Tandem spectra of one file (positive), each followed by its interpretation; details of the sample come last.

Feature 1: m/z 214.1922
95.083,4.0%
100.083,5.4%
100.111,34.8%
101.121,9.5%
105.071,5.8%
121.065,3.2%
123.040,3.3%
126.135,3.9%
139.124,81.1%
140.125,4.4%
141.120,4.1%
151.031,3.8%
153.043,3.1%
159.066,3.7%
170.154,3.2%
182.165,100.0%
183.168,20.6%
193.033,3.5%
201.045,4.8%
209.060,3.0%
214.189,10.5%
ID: Precursor loses CH4O to 182.165. Fragments with one fitting formula: 139.124 C8H15N2+, 100.111 C6H14N+. Tentative formulas, best first: C11H24N3O+ (score 0.08, explains 52%). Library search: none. Elutes at 3.6 min.

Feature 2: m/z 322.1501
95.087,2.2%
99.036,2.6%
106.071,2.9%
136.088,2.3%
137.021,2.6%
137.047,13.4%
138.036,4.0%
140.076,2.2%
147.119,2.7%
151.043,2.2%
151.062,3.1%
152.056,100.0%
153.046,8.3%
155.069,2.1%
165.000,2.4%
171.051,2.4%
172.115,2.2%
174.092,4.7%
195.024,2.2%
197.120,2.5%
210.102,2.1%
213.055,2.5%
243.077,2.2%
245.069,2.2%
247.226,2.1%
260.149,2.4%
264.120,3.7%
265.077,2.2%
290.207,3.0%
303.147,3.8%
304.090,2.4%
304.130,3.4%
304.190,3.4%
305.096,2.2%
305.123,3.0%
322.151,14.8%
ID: Ion formula probably C14H20N5O4+. (p = 0.56). Elutes at 3.1 min.
Peaks:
152.056: C5H6N5O+ loss of C9H14O3
174.092: C11H12NO+ loss of C3H8N4O3
322.151: C14H20N5O4+ (precursor)

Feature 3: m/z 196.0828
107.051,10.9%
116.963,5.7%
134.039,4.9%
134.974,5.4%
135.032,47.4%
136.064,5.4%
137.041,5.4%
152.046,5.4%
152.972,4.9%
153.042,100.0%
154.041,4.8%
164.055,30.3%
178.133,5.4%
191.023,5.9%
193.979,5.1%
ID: C7H10N5O2+; most likely C7H9N5O2 as [M+H]+. No structure assigned. (p = 0.84). Elutes at 0.4 min.
Peaks:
152.046: C6H6N3O2+ loss of CH4N2
153.042: C5H5N4O2+ loss of C2H5N
164.055: C6H6N5O+ loss of CH4O

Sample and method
Source given for the study: animalia
MS platform: maXis
Preparation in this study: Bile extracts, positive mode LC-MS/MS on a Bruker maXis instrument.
Method: positive mode LC-MS/MS, maXis
Material: bile
Title: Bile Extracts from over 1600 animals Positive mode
Keywords: Bile Acids, Animals, Bile Salts
MassIVE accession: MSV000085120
